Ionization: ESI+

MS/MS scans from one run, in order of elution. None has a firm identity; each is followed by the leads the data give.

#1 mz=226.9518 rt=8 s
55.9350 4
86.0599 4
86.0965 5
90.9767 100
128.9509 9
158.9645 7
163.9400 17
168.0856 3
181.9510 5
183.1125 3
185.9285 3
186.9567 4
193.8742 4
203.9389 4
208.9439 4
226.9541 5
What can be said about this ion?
Reads as inorganic or metal-containing ion.

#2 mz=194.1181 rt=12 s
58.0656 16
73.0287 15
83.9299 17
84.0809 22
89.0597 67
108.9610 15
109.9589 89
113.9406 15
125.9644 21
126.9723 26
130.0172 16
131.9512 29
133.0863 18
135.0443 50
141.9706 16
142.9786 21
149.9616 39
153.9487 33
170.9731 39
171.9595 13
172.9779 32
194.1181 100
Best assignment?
Tentative composition C11H16NO2+. Some main peaks are unassigned, so the spectrum may be mixed.

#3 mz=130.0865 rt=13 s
70.0654 18 C4H8N+ (loss of C2H4O2)
84.0445 23 C4H6NO+ (loss of C2H6O)
84.0809 100 C5H10N+ (loss of CH2O2)
85.0842 5
86.0965 42 C5H12N+ (loss of CO2)
88.0043 6
114.1279 16
130.0866 53 C6H12NO2+ (precursor)
Best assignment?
Likely formula C6H11NO2 ([M+H]+, ion C6H12NO2+).

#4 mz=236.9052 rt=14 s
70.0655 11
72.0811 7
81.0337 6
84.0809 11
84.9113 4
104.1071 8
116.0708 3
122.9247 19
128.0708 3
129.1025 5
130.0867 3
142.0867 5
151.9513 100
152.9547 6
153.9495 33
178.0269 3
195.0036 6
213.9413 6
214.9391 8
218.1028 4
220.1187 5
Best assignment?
Unassigned.

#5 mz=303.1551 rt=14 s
123.0918 9 C7H11N2+
151.9512 2
158.0811 2
213.1236 60 C10H17N2O3+ (loss of C3H6O3)
214.1272 7
303.1551 100 C13H23N2O6+ (precursor)
Identity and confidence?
Tentative composition C13H23N2O6+. This spectrum alone may not be enough to confirm it.
Possible structures for C13H22N2O6 [M+H]+ (probability): Mycosporine glutaminol, COC1=C(NC(CO)CCC(N)=O)CC(O)(CO)CC1=O 28%; Mycosporine-ornithine, COC1=C(NCCCC(N)C(=O)O)CC(O)(CO)CC1=O 3%; other 69%

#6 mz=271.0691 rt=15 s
70.0655 100 C4H8N+
84.0809 36 C5H10N+
94.0653 26 C6H8N+
96.0444 23 C5H6NO+
98.0964 23 C6H12N+
110.0602 20 C6H8NO+
110.0714 22
112.8959 17
116.0708 31 C5H10NO2+
126.0552 22 C6H8NO2+
156.0770 18
174.0762 18 C7H12NO4+ (loss of C2H4KNO)
174.8962 26
175.1193 32
181.0973 23 C9H13N2O2+ (loss of H3KO3)
183.1131 21
212.8519 19
213.1233 26
226.1185 26
243.1340 42
254.1023 21
271.0692 81 C9H16KN2O5+ (precursor)
Identity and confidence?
Tentative composition C9H16KN2O5+. Another ion of the same compound would help confirm this.

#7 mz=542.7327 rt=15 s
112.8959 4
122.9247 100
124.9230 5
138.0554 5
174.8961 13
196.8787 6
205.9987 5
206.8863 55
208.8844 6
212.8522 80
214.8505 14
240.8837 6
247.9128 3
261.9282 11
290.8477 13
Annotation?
Reads as inorganic or metal-containing ion.

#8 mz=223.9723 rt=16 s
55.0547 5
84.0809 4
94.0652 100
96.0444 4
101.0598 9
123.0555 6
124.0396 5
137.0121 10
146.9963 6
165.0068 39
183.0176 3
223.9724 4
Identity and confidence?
Not annotated.

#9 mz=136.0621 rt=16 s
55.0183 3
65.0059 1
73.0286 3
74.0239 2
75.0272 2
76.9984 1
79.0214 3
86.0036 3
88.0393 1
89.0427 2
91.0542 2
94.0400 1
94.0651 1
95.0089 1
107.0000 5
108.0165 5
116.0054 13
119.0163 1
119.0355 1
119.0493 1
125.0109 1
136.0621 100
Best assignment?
Tentative composition C5H6N5+. A better scan would help confirm this.

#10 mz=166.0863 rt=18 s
56.0500 3 C3H6N+
72.0810 6
74.0239 13 C2H4NO2+ (loss of C7H8)
75.0265 3
79.0214 6
80.0496 5 C5H6N+ (loss of C4H6O2)
87.0441 5 C4H7O2+ (loss of C5H5N)
90.0550 4 C3H8NO2+ (loss of C6H4)
96.0444 8 C5H6NO+ (loss of C4H6O)
102.0551 2 C4H8NO2+ (loss of C5H4)
108.0166 10
114.9864 2
120.0809 3 C8H10N+ (loss of CH2O2)
121.0888 4 C8H11N+•
123.0442 3 C7H7O2+ (loss of C2H5N)
123.9917 4
138.0185 10
144.9881 2
150.0551 11 C8H8NO2+ (loss of CH4)
150.9512 4
157.0109 2
166.0864 100 C9H12NO2+ (precursor)
What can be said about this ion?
Likely formula C9H11NO2 ([M+H]+, ion C9H12NO2+). A better scan would help confirm this.
Possible structures for C9H11NO2 [M+H]+ (probability): 4-(Dimethylamino)benzoic acid, CN(C)c1ccc(C(=O)O)cc1 16%; other 84%

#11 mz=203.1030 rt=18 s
60.0449 45 C2H6NO+
70.0655 80 C4H8N+
72.0811 23 C4H10N+
79.0214 62
84.0445 25 C4H6NO+
84.0809 38 C5H10N+
102.0914 18 C5H12NO+
112.0870 19
113.0598 18 C6H9O2+ (loss of C2H6N2O2)
114.0664 18
116.0708 100 C5H10NO2+ (loss of C3H5NO2)
126.0553 24 C6H8NO2+ (loss of C2H7NO2)
129.1025 24 C6H13N2O+ (loss of C2H2O3)
130.0866 16 C6H12NO2+ (loss of C2H3NO2)
138.0553 42 C7H8NO2+ (loss of CH7NO2)
140.0710 16 C7H10NO2+ (loss of CH5NO2)
140.1073 27
144.0658 18 C6H10NO3+ (loss of C2H5NO)
158.0813 29 C7H12NO3+ (loss of CH3NO)
158.1177 16
186.0764 44 C8H12NO4+ (loss of NH3)
203.1029 33 C8H15N2O4+ (precursor)
Identity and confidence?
[M+H]+ of C8H14N2O4; a weak lead is Ser-Pro, NC(CO)C(=O)N1CCCC1C(=O)O or something close to it. Class: Carboxylic acids and derivatives.
Possible structures for C8H14N2O4 [M+H]+ (probability): Ser-Pro, NC(CO)C(=O)N1CCCC1C(=O)O 61%; other 39%

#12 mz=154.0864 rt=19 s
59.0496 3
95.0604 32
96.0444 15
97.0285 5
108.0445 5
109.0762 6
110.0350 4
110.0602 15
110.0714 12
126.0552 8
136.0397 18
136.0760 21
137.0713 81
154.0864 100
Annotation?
Tentative composition C8H12NO2+.

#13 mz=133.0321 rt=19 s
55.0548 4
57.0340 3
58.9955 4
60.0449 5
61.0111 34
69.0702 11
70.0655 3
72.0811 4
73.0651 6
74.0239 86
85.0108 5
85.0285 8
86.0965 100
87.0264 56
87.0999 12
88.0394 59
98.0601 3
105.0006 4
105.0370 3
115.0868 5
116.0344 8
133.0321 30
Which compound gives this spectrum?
Mass differences fit CH2O2 to 87.0264. Low-mass fragments fit 85.0285 C4H5O2+, 73.0651 C4H9O+, 69.0702 C5H9+.

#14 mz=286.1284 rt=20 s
55.0547 13 C4H7+
70.0654 17 C4H8N+
79.0214 9
83.0493 4 C5H7O+
84.0809 8 C5H10N+
101.0598 24 C5H9O2+
116.0708 11 C5H10NO2+
122.0602 18 C7H8NO+
138.0553 12 C7H8NO2+
143.0818 6
150.0543 6 C8H8NO2+
168.0656 16 C8H10NO3+
179.0816 5
186.0764 4 C8H12NO4+
199.1082 7
222.1124 14 C12H16NO3+ (loss of CH2O2 + H2O)
238.1073 32 C12H16NO4+ (loss of CH4O2)
242.1133 7
250.1073 6 C13H16NO4+ (loss of 2 H2O)
268.1179 23 C13H18NO5+ (loss of H2O)
269.1108 7
286.1283 100 C13H20NO6+ (precursor)
Identity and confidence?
Tentative composition C13H20NO6+. This spectrum alone may not be enough to confirm it.

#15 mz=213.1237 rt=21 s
70.0654 100 C4H8N+
72.0811 11 C4H10N+
74.0603 23 C3H8NO+
84.0809 15 C5H10N+
86.0965 9 C5H12N+
98.0965 12 C6H12N+
101.0597 18 C5H9O2+
116.0707 82 C5H10NO2+ (loss of C5H7NO)
129.1024 12 C6H13N2O+ (loss of C4H4O2)
133.0763 18 C8H9N2+ (loss of C2H8O3)
137.0713 16 C7H9N2O+ (loss of C3H8O2)
149.0712 12 C8H9N2O+ (loss of C2H8O2)
151.0867 14 C8H11N2O+ (loss of C2H6O2)
152.0707 14 C8H10NO2+ (loss of C2H7NO)
157.0496 18
161.0710 18 C9H9N2O+ (loss of CH8O2)
167.0816 20 C8H11N2O2+ (loss of C2H6O)
170.1177 13 C9H16NO2+ (loss of HNCO)
179.0817 57 C9H11N2O2+ (loss of CH6O)
197.0925 53 C9H13N2O3+ (loss of CH4)
198.0767 9
198.1129 9
Best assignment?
[M+H]+ of C10H16N2O3; a weak lead is Pro-Pro, O=C(O)C1CCCN1C(=O)C1CCCN1 or something close to it. Class: Carboxylic acids and derivatives. A better scan would help confirm this.
Possible structures for C10H16N2O3 [M+H]+ (probability): Pro-Pro, O=C(O)C1CCCN1C(=O)C1CCCN1 60%; 2-cyclopropyl-2-(pyrrolidine-2-carbonylamino)acetic acid, O=C(NC(C(=O)O)C1CC1)C1CCCN1 4%; other 36%

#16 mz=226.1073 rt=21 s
55.0547 13 C4H7+
83.0492 5 C5H7O+
101.0598 31 C5H9O2+
108.0444 25 C6H6NO+
126.0552 43 C6H8NO2+
152.0568 100
153.0601 6
208.0970 13 C11H14NO3+ (loss of H2O)
226.1073 52 C11H16NO4+ (precursor)
What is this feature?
Tentative composition C11H16NO4+.
Possible structures for C11H15NO4 [M+H]+ (probability): Cc1cc(O)cc(=O)n1CCCCC(=O)O (in silico) 6%; 5-(3-hydroxy-2-methyl-4-oxo-1-pyridinyl)pentanoic acid, Cc1c(O)c(=O)ccn1CCCCC(=O)O 4%; other 90%

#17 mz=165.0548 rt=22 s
55.0547 11
59.0496 100
61.0288 54 C2H5O2+
71.0130 4
71.0494 7
73.0650 8
83.0492 18 C5H7O+ (loss of C4H2O2)
84.9597 4
89.0233 8 C3H5O3+ (loss of C6H4)
91.0542 6 C7H7+ (loss of C2H2O3)
95.0491 25 C6H7O+ (loss of C3H2O2)
101.0597 62
102.0631 4
107.0730 4
119.0493 36 C8H7O+ (loss of CH2O2)
120.0809 4
121.0887 6
123.0442 94 C7H7O2+ (loss of C2H2O)
124.0476 8
147.0440 17 C9H7O2+ (loss of H2O)
147.0653 4
165.0546 4 C9H9O3+ (precursor)
Identity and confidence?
Ion formula C9H9O3+; adduct and structure open.

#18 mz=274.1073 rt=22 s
70.0655 1
72.0811 2 C4H10N+
80.0497 2 C5H6N+
84.0809 2 C5H10N+
86.0965 1
130.0501 1
138.0553 3 C7H8NO2+
156.0768 1
215.0941 34 C13H13NO2+•
216.0975 5
274.1073 100 C15H16NO4+ (precursor)
What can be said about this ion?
Tentative composition C15H16NO4+. A better scan would help confirm this.
Possible structures for C15H15NO4 [M+H]+ (probability): Zelandopam, Oc1ccc(C2CNCc3c2ccc(O)c3O)cc1O 18%; other 82%

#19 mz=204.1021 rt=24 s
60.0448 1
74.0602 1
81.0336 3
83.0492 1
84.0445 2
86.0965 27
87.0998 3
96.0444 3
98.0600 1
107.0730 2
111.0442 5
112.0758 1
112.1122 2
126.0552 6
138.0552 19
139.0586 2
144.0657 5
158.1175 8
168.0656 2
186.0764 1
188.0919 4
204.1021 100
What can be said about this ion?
Tentative composition C12H14NO2+.

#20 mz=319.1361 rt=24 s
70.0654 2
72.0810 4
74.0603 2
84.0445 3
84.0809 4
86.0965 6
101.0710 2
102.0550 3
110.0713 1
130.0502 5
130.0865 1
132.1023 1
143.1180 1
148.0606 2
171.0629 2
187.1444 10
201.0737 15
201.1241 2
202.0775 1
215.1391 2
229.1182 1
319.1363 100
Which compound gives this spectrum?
Low-mass fragments fit 148.0606 C5H10NO4+, 143.1180 C7H15N2O+, 132.1023 C6H14NO2+, 130.0865 C6H12NO2+, 130.0502 C5H8NO3+, 110.0713 C5H8N3+, 102.0550 C4H8NO2+, 101.0710 C4H9N2O+, 86.0965 C5H12N+, 84.0809 C5H10N+, 84.0445 C4H6NO+, 74.0603 C3H8NO+, 72.0810 C4H10N+, 70.0654 C4H8N+. Commonly read as 86.0965 (leucine or isoleucine immonium), 84.0809 (lysine or pipecolate immonium), 84.0445 (glutamate or glutamine fragment), though other structures fit.

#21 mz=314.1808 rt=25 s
57.0340 6 C3H5O+
59.0496 10 C3H7O+
81.0336 5 C5H5O+
83.0493 4 C5H7O+
85.0285 28 C4H5O2+
87.0441 8 C4H7O2+
99.0441 4
101.0598 51 C5H9O2+
102.0631 3
109.0285 3
111.0442 5 C6H7O2+
113.0598 3
119.0705 5 C5H11O3+
127.0392 3
139.0757 3
143.0705 100 C7H11O3+
144.0738 8
161.0808 20 C7H13O4+
167.0704 6 C9H11O3+
185.0811 13 C9H13O4+
261.1333 3
Which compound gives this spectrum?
Likely formula C12H24O8 ([M+NH4]+, ion C12H28NO8+).

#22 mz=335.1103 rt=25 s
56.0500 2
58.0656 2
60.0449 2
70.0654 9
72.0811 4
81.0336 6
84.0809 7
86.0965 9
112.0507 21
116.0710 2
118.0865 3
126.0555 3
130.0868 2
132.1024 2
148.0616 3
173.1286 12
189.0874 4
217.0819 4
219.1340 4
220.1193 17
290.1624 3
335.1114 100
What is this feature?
Low-mass fragments fit 173.1286 C8H17N2O2+, 148.0616 C6H6N5+, 132.1024 C6H14NO2+, 130.0868 C6H12NO2+, 126.0555 C6H8NO2+, 118.0865 C5H12NO2+, 116.0710 C5H10NO2+, 112.0507 C4H6N3O+, 86.0965 C5H12N+, 84.0809 C5H10N+, 81.0336 C5H5O+, 72.0811 C4H10N+, 70.0654 C4H8N+, 60.0449 C2H6NO+, 58.0656 C3H8N+, 56.0500 C3H6N+. Commonly read as 86.0965 (leucine or isoleucine immonium), 84.0809 (lysine or pipecolate immonium), 70.0654 (proline immonium), though other structures fit.
